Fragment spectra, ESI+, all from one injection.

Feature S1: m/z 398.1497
DOMINANT: m/z 182.050 [C6H8N5S+] 266.107 [C11H16N5OS+ (*n1cnc2c(NCC=C(C)CO)nc(SC)nc21)] 398.149 [C16H24N5O5S+ (precursor)]
INTERMEDIATE: m/z 248.096 [C11H14N5S+]
MINOR: m/z 231.070
Best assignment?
[M+H]+ of C16H23N5O5S, probably 2-Methylthioribosyl-trans-zeatin, CSc1nc(NCC=C(C)CO)c2ncn(C3OC(CO)C(O)C3O)c2n1. Confidence 0.71. tR 304 s.
Ranked candidates for C16H23N5O5S [M+H]+: 2-Methylthioribosyl-trans-zeatin, CSc1nc(NCC=C(C)CO)c2ncn(C3OC(CO)C(O)C3O)c2n1 (0.71); not listed (0.29)

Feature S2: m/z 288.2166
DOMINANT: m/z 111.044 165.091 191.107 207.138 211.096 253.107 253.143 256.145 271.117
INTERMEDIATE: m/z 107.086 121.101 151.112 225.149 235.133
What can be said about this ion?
Unassigned. tR 317 s.

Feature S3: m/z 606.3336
DOMINANT: m/z 103.039 [C4H7O3+] 117.055 [C5H9O3+ (*CCOCC(=O)OC)]
INTERMEDIATE: m/z 87.044 [C4H7O2+] 89.060 [C4H9O2+] 131.070 [C6H11O3+] 133.086 [C6H13O3+] 147.065 [C6H11O4+] 161.081 [C7H13O4+ (*CCOCCOCC(=O)OC)]
MINOR: m/z 103.075 606.333 [C25H52NO15+ (precursor)]
Which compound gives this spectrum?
[M+NH4]+ of C25H48O15, probably COC(=O)COCCOCCOCCOCCOCCOCCOCCOCCOCCOCCOCC(=O)O. Likely class: Carboxylic acids and derivatives. Confidence 0.71. tR 313 s.
Ranked candidates for C25H48O15 [M+NH4]+: COC(=O)COCCOCCOCCOCCOCCOCCOCCOCCOCCOCCOCC(=O)O (0.71); not listed (0.29)

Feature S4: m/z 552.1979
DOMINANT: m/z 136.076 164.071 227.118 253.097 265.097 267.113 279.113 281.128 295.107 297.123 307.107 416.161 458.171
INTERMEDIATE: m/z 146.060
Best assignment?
Small ions: 136.076 C8H10NO+. Formula candidates: C28H30N3O9+, score 0.26. tR 319 s.

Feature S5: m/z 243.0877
DOMINANT: m/z 243.088 [C12H11N4O2+ (precursor)]
INTERMEDIATE: m/z 172.087 [C10H10N3+ (C2HNO2 lost)] 216.077 [C11H10N3O2+ (HCN lost)]
MINOR: m/z 95.086 97.065 121.101 123.080 139.075 141.091 149.096 155.107 185.117 198.066 [C11H8N3O+ (CH3NO lost)] 200.082 [C11H10N3O+ (HNCO lost)]
Annotation?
[M+H]+ of C12H10N4O2; probably lumichrome, Cc1cc2nc3[nH]c(=O)[nH]c(=O)c3nc2cc1C or a near isomer. Confidence 0.84. tR 316 s.

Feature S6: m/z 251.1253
DOMINANT: m/z 163.110 [C9H16NaO+ (C3H4O3 lost)] 251.126 [C12H20NaO4+ (precursor)]
INTERMEDIATE: m/z 95.049 [C6H7O+] 151.075 [C9H11O2+] 189.126 [C11H18NaO+ (CH2O3 lost)] 205.121 [C11H18NaO2+ (CH2O2 lost)] 233.116 [C12H18NaO3+ (H2O lost)]
MINOR: m/z 111.006 [C3H4NaO3+] 121.065 [C8H9O+] 145.102 [C11H13+] 149.097 [C10H13O+] 177.091 [C11H13O2+ (CH7NaO2 lost)] 191.106 [C12H15O2+ (H5NaO2 lost)] 233.152
Best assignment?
C12H20NaO4+; most likely C12H20O4 as [M+Na]+. No structure assigned. Confidence 0.76. tR 318 s.

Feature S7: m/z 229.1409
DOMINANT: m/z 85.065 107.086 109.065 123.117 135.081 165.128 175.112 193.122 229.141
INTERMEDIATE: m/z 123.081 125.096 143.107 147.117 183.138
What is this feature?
Composition C10H22NaO4+; not identified further. Another ion of the same compound would help confirm this. tR 318 s.

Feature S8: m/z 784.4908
DOMINANT: m/z 89.060 [C4H9O2+ (*CCOCCO)] 133.086 [C6H13O3+ (*CCOCCOCCO)]
INTERMEDIATE: m/z 87.044 [C4H7O2+] 177.112 [C8H17O4+ (*CCOCCOCCOCCO)]
MINOR: m/z 109.058 113.060 117.091 126.105 131.071 175.857 501.207 679.452
Annotation?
[M+NH4]+ of C34H70O18, probably HO-PEG17-OH, OCCOCCOCCOCCOCCOCCOCCOCCOCCOCCOCCOCCOCCOCCOCCOCCOCCO. Likely class: Organooxygen compounds. Confidence 0.87. tR 306 s.
Ranked candidates for C34H70O18 [M+NH4]+: HO-PEG17-OH, OCCOCCOCCOCCOCCOCCOCCOCCOCCOCCOCCOCCOCCOCCOCCOCCOCCO (0.87); not listed (0.13)

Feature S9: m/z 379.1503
DOMINANT: m/z 245.092 [C13H13N2O3+] 277.118 [C14H17N2O4+] 287.102 [C15H15N2O4+ (C3H8O3 lost)] 301.118 [C16H17N2O4+ (C2H6O3 lost)] 305.113 [C15H17N2O5+ (C3H6O2 lost)] 319.129 [C16H19N2O5+ (C2H4O2 lost)] 337.139 [C16H21N2O6+ (C2H2O lost)] 347.124 [C17H19N2O6+ (CH4O lost)] 379.148 [C18H23N2O7+ (precursor)]
INTERMEDIATE: m/z 203.082 [C11H11N2O2+] 217.098 [C12H13N2O2+] 259.109 [C14H15N2O3+] 269.092 [C15H13N2O3+] 273.087 [C14H13N2O4+]
What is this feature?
C18H23N2O7+; most likely C18H22N2O7 as [M+H]+. No structure assigned. Confidence 0.87. tR 314 s.

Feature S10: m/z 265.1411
DOMINANT: m/z 207.099 [C10H16NaO3+ (C3H6O lost)] 265.141 [C13H22NaO4+ (precursor)]
INTERMEDIATE: m/z 247.131 [C13H20NaO3+ (H2O lost)]
MINOR: m/z 119.086 [C9H11+] 123.080 [C8H11O+] 145.102 [C11H13+] 159.118 [C12H15+] 161.096 [C11H13O+] 177.091 [C11H13O2+ (C2H9NaO2 lost)] 201.128 219.102 219.138 229.122 247.096
Best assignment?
C13H22NaO4+; most likely C13H22O4 as [M+Na]+. No structure assigned. Confidence 0.81. tR 312 s.

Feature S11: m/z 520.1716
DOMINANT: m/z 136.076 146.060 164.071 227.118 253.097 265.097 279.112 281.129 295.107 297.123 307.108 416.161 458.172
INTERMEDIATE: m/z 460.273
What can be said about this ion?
Small ions: 136.076 C8H10NO+. Formula candidates: C27H26N3O8+, score 0.32. tR 320 s.

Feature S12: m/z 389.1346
DOMINANT: m/z 255.113 [C15H15N2O2+] 283.107 [C16H15N2O3+] 311.102 [C17H15N2O4+ (C2H6O3 lost)] 329.113 [C17H17N2O5+ (C2H4O2 lost)] 357.109 [C18H17N2O6+ (CH4O lost)]
INTERMEDIATE: m/z 227.082 [C13H11N2O2+] 241.098 [C14H13N2O2+] 245.129 [C14H17N2O2+] 269.091 [C15H13N2O3+] 273.124 [C15H17N2O3+] 295.107 [C17H15N2O3+ (C2H6O4 lost)] 301.118 [C16H17N2O4+ (C3H4O3 lost)] 313.118 [C17H17N2O4+ (C2H4O3 lost)] 339.099 [C18H15N2O5+ (CH6O2 lost)]
What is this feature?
C19H21N2O7+; most likely C19H20N2O7 as [M+H]+. No structure assigned. Confidence 0.81. tR 317 s.

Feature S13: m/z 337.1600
DOMINANT: m/z 249.147 [C13H22NaO3+ (C3H4O3 lost)] 337.162 [C16H26NaO6+ (precursor)]
INTERMEDIATE: m/z 193.084 [C9H14NaO3+] 273.148 277.140 319.117 319.153
MINOR: m/z 119.085 [C9H11+] 199.112 [C14H15O+] 217.122 [C14H17O2+] 231.137 [C13H20NaO2+] 273.114 291.157 [C15H24NaO4+ (CH2O2 lost)] 301.143
Best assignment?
Tentative composition C16H26NaO6+. Confidence 0.74. tR 312 s.

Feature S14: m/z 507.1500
DOMINANT: m/z 265.070 [C12H10N4NaO2+]
INTERMEDIATE: m/z 265.142 407.190
What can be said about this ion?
[2M+Na]+ of C12H10N4O2; probably lumichrome, Cc1cc2nc3[nH]c(=O)[nH]c(=O)c3nc2cc1C or a near isomer. Another ion of the same compound would help confirm this. Confidence 0.83. tR 315 s.

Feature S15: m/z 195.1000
DOMINANT: m/z 93.070 [C7H9+] 107.086 [C8H11+ (CH5NaO3 lost)] 121.065 [C8H9O+ (CH7NaO2 lost)] 121.101 [C9H13+ (H3NaO3 lost)] 135.081 [C9H11O+ (H5NaO2 lost)] 136.047 149.096 172.057 177.092 195.100 [C9H16NaO3+ (precursor)]
INTERMEDIATE: m/z 109.065 [C7H9O+ (C2H7NaO2 lost)] 111.044 [C6H7O2+ (C3H9NaO lost)] 137.096 [C9H13O+ (H3NaO2 lost)] 167.106
Annotation?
Tentative composition C9H16NaO3+. Confidence 0.59. tR 315 s.

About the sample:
Source: Pseudo-nitzschia hasleana
Instrument: Q-Exactive
Material: culture dissolved organic matter
Extract: filtered (DOM)
Study: Pseudonitzschia Metabolomes
Keywords: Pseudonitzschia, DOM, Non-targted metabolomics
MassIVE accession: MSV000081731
